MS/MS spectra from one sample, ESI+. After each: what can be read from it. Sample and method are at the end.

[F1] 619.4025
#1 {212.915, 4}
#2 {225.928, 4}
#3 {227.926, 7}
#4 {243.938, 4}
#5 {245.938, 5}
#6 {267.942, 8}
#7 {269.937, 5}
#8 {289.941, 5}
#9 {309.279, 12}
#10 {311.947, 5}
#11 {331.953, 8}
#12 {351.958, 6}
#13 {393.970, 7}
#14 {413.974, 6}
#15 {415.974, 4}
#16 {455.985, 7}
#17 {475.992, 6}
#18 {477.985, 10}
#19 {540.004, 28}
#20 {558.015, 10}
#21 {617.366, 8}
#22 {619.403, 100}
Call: Tentative composition C30H60NaO11+. This scan alone may not settle the call. Eluted at 6.1 min.

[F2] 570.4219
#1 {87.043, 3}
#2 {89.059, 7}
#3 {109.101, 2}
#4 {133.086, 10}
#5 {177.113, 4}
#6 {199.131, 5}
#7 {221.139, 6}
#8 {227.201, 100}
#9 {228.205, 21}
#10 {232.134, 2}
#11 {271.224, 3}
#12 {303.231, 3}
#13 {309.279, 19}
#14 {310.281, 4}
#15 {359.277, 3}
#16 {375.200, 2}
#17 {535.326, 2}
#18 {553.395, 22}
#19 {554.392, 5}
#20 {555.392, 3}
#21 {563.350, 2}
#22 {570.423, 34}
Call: [M+NH4]+ of C28H56O10; probably CCCCCCCCCCCC(=O)OCCOCCOCCOCCOCCOCCOCCOCCO or a near isomer. Confidence 0.71. Eluted at 6.1 min.
Peak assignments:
  570.423 C28H60NO10+ (precursor)
  553.395 C28H57O10+ (NH3 lost)
  309.279 C20H37O2+
  227.201 C14H27O2+
  221.139 C10H21O5+
  89.059 C4H9O2+
Possible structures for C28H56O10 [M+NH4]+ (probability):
  CCCCCCCCCCCC(=O)OCCOCCOCCOCCOCCOCCOCCOCCO (0.71)
  something else (0.29)

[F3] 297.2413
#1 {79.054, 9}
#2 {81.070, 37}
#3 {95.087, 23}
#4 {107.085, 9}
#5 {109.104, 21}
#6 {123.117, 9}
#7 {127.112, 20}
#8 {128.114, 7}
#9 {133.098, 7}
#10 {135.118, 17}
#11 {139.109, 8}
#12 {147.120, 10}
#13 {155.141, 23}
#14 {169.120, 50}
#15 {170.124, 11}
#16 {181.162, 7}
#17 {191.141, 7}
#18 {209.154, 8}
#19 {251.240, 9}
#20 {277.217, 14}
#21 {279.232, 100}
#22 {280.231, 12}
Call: Tentative composition C18H33O3+. Eluted at 6.2 min.

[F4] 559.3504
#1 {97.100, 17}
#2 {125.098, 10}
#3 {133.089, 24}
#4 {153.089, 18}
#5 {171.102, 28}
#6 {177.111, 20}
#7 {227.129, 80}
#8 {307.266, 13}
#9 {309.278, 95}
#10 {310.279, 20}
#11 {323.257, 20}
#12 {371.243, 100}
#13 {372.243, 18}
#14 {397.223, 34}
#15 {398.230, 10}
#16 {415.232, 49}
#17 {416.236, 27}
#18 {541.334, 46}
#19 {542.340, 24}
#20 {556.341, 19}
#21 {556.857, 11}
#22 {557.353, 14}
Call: Tentative composition C29H51O10+. Eluted at 6.2 min.
Peak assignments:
  541.334 C29H49O9+ (H2O lost)
  415.232 C21H35O8+
  397.223 C21H33O7+
  371.243 C20H35O6+
  323.257 C20H35O3+
  309.278 C20H37O2+
  171.102 C9H15O3+
  97.100 C7H13+

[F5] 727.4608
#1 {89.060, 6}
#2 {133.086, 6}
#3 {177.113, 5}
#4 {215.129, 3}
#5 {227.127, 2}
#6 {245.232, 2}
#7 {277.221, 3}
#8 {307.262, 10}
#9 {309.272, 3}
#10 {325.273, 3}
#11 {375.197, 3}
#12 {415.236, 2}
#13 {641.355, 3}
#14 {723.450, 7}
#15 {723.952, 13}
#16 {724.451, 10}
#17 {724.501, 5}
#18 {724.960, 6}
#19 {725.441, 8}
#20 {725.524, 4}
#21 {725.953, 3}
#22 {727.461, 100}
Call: Tentative composition C39H67O12+. This scan alone may not settle the call. Eluted at 6.2 min.

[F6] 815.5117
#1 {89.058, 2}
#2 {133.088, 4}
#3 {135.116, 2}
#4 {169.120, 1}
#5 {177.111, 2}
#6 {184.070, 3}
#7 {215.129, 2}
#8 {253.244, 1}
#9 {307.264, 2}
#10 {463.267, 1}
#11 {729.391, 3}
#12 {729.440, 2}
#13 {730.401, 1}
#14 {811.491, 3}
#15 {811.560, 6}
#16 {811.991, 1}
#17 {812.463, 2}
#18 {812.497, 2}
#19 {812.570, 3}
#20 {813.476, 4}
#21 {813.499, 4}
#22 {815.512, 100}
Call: Fragments with one fitting formula: 135.116 C10H15+. Eluted at 6.2 min.

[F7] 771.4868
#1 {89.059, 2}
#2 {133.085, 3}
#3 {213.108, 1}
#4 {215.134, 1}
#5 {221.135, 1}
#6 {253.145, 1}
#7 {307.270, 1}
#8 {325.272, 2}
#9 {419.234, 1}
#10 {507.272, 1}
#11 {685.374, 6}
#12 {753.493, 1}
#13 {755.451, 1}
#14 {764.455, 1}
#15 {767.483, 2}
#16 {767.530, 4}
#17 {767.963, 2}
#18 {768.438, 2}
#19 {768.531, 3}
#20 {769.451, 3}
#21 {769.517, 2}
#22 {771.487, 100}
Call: Tentative composition C41H71O13+. This scan alone may not settle the call. Eluted at 6.2 min.

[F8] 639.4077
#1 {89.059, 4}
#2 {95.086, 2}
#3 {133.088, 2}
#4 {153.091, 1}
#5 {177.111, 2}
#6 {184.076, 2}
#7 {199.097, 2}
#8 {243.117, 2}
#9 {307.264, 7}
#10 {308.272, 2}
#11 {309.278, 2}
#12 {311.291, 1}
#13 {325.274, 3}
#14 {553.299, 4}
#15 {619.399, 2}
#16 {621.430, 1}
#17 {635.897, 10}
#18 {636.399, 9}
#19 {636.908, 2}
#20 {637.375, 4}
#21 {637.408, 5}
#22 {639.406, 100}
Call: Tentative composition C33H60NaO10+. Eluted at 6.2 min.

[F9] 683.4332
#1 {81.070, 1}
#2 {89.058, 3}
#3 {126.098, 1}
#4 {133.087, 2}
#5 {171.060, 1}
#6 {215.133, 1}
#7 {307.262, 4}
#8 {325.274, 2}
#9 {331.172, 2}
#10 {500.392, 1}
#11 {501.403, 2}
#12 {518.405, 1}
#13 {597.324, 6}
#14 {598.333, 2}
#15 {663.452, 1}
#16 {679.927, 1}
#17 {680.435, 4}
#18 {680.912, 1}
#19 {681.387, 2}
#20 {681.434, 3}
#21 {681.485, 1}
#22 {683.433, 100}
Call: Tentative composition C37H63O11+. This scan alone may not settle the call. Eluted at 6.2 min.

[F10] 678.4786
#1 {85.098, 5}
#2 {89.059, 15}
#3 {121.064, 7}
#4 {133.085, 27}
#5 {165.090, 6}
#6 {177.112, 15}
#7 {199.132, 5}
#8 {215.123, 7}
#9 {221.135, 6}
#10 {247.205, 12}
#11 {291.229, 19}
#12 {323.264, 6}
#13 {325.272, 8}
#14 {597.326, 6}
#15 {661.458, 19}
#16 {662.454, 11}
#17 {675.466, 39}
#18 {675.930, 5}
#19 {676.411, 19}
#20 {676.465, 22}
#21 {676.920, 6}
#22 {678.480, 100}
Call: C35H68NO11+; most likely C35H64O11 as [M+NH4]+. No structure assigned. Eluted at 6.2 min.

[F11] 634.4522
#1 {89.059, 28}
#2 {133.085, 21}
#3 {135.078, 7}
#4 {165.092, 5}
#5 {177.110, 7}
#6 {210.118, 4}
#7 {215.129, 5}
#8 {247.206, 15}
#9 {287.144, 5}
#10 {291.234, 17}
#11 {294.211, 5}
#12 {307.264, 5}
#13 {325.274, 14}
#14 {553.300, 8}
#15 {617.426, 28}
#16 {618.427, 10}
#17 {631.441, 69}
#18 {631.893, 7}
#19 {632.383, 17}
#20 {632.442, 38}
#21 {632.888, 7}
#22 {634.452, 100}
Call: The ion is C33H64NO10+. Eluted at 6.2 min.

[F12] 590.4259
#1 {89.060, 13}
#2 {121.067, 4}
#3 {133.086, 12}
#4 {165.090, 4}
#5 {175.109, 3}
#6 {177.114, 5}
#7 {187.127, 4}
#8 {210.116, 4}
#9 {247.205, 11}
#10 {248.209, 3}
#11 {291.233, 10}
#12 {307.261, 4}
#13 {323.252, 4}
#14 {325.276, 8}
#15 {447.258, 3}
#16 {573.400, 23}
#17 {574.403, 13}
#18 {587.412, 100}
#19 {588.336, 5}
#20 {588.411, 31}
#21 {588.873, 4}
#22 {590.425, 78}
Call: C31H60NO9+; most likely C31H56O9 as [M+NH4]+. No structure assigned. Eluted at 6.3 min.

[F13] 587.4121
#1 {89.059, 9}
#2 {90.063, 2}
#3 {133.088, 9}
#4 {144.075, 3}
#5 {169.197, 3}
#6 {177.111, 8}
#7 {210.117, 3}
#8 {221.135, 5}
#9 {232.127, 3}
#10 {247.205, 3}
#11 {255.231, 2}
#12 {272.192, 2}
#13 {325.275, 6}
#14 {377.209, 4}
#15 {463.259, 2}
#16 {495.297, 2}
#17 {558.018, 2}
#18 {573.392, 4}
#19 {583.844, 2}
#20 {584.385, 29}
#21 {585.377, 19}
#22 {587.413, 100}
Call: Tentative composition C30H60NaO9+. This ion alone may not settle the call. Eluted at 6.3 min.

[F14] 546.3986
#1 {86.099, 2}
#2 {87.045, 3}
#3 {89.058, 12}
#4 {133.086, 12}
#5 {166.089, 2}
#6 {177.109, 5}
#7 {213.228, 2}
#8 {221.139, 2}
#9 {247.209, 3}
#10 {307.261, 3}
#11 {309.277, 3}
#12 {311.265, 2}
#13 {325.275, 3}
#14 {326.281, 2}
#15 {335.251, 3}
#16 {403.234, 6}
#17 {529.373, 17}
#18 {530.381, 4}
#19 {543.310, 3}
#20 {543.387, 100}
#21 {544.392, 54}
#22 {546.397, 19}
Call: Tentative composition C29H56NO8+. Some main peaks are unassigned, so the spectrum may be mixed. Eluted at 6.3 min.

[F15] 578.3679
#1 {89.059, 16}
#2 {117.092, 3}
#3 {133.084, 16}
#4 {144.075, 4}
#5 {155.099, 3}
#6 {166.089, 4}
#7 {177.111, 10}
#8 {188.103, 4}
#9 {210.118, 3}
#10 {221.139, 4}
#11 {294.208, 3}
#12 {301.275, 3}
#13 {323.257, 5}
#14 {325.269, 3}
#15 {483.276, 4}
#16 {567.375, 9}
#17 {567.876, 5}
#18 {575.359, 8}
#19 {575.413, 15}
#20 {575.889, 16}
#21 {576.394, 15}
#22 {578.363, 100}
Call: Fragments with one fitting formula: 89.059 C4H9O2+. Often a marker: 89.059 (polyethylene glycol unit); isomers are possible. Eluted at 6.3 min.

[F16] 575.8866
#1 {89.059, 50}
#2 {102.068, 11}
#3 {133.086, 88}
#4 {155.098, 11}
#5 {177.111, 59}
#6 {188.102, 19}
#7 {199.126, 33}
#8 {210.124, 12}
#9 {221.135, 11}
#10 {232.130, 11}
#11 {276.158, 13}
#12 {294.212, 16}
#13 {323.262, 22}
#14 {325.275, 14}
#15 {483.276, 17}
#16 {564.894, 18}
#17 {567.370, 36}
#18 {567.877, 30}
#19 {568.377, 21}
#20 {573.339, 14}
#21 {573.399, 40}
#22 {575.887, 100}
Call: Fragments with one fitting formula: 89.059 C4H9O2+. Often a marker: 89.059 (polyethylene glycol unit); isomers are possible. Eluted at 6.3 min.

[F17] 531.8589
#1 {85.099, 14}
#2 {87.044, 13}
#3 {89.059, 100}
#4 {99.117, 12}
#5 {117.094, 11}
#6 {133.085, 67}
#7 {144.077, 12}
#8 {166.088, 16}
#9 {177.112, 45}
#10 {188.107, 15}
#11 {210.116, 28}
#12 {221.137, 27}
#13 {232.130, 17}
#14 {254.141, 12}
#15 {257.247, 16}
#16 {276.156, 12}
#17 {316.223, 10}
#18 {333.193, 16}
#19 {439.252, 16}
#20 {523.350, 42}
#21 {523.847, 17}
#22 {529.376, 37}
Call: Fragments with one fitting formula: 99.117 C7H15+, 89.059 C4H9O2+, 87.044 C4H7O2+. Often a marker: 89.059 (polyethylene glycol unit); isomers are possible. Eluted at 6.3 min.

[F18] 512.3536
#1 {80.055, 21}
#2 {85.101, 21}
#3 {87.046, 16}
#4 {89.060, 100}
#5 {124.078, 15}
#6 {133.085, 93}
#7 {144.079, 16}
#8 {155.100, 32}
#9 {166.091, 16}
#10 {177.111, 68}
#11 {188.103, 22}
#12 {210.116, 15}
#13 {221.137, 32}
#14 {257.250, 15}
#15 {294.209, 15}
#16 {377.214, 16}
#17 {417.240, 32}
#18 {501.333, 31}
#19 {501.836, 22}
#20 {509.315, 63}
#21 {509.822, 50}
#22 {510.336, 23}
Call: Fragments with one fitting formula: 89.060 C4H9O2+, 85.101 C6H13+. Often a marker: 89.060 (polyethylene glycol unit); isomers are possible. Eluted at 6.3 min.

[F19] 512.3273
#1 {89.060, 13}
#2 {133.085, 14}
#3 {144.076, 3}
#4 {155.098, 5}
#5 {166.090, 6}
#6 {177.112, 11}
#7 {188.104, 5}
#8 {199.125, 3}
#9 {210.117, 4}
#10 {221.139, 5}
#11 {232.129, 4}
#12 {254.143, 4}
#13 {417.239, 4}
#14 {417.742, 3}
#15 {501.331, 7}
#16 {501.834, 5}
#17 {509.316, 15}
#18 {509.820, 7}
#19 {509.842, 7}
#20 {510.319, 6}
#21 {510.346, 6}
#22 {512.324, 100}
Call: Fragments with one fitting formula: 144.076 C5H10N3O2+, 89.060 C4H9O2+. Often a marker: 89.060 (polyethylene glycol unit); isomers are possible. Eluted at 6.3 min.

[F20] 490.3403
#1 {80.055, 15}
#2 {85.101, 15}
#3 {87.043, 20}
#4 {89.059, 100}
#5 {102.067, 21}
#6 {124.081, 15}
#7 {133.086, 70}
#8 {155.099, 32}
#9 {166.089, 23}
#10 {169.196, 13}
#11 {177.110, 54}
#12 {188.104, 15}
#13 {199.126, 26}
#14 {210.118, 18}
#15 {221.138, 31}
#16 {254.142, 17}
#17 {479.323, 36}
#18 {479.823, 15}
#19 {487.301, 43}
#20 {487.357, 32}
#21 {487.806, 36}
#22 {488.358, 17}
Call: Fragments with one fitting formula: 89.059 C4H9O2+, 85.101 C6H13+. Often a marker: 89.059 (polyethylene glycol unit); isomers are possible. Eluted at 6.3 min.

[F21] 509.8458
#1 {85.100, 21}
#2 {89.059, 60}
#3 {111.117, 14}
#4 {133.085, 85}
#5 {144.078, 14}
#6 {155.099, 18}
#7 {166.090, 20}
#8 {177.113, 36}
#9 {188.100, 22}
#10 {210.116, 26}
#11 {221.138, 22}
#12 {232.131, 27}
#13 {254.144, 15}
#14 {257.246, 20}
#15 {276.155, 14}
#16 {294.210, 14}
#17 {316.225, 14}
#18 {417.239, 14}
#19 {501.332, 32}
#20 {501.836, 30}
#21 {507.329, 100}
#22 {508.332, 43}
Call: Fragments with one fitting formula: 111.117 C8H15+, 89.059 C4H9O2+. Often a marker: 89.059 (polyethylene glycol unit); isomers are possible. Eluted at 6.3 min.

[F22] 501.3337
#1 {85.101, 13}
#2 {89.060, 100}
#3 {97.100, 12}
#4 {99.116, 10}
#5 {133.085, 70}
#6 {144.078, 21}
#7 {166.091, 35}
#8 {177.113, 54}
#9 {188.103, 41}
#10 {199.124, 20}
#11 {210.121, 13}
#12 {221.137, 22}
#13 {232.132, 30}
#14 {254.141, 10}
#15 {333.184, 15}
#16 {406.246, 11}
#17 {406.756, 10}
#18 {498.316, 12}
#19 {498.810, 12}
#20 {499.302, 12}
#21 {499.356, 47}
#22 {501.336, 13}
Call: Fragments with one fitting formula: 89.060 C4H9O2+, 85.101 C6H13+. Often a marker: 89.060 (polyethylene glycol unit); isomers are possible. Eluted at 6.3 min.
